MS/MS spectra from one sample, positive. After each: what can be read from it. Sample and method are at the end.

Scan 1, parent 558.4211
59.0502 (100, C3H7O+), 117.0915 (34, C6H13O2+), 57.0345 (10, C3H5O+), 69.0707 (8, C5H9+), 57.0710 (4, C4H9+), 95.0864 (4), 104.1076 (4), 81.0707 (4), 97.1018 (4), 83.0865 (3), 86.0970 (3), 89.0604 (3)
ID: [M+NH4]+ of C27H56O10; probably PPG (9), CC(O)COC(C)COC(C)COC(C)COC(C)COC(C)COC(C)COC(C)COC(C)CO or a near isomer. (p = 0.90). RT = 3695 s.
Structure candidates for C27H56O10 [M+NH4]+, most likely first: PPG (9), CC(O)COC(C)COC(C)COC(C)COC(C)COC(C)COC(C)COC(C)COC(C)CO 0.47; none of these 0.53

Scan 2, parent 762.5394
146.9817 (100, C2H5NaO4P+), 86.0969 (72, C5H12N+), 579.4746 (60), 83.0860 (44, C6H11+), 97.1015 (41, C7H13+), 69.0705 (39, C5H9+), 703.4674 (27, C39H69NaO7P+ loss of C3H9N), 557.4901 (22), 57.0707 (20, C4H9+), 184.0732 (20), 111.1170 (20, C8H15+), 81.0705 (18, C6H9+), 95.0858 (16, C7H11+), 55.0550 (13, C4H7+), 85.1018 (12, C6H13+), 67.0549 (11, C5H7+), 580.4797 (11), 71.0860 (10, C5H11+)
ID: C42H78NNaO7P+; most likely C42H78NO7P as [M+Na]+. No structure assigned. (p = 0.85). RT = 3698 s

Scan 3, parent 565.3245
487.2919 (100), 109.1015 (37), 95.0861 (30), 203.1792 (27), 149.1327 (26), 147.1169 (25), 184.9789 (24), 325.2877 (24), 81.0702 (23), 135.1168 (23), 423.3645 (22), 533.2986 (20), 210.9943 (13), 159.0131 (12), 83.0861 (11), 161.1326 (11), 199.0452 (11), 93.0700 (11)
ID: By mass alone: 161.1326 C12H17+, 149.1327 C11H17+, 147.1169 C11H15+, 135.1168 C10H15+, 109.1015 C8H13+, 95.0861 C7H11+, 93.0700 C7H9+, 83.0861 C6H11+, 81.0702 C6H9+. Ranked ion formulas (unconfirmed): C26H50N2O9P+ (score 0.33, explains 80%). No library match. RT = 3700 s

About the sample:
Organism: Bathymodiolus brooksi
Acquired on: Q Exactive
Study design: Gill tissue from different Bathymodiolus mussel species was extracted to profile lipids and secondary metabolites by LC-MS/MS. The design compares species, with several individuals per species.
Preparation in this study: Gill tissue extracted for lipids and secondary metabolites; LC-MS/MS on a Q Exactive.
Material: gill tissue
Dataset: Bathymodiolus comp
MassIVE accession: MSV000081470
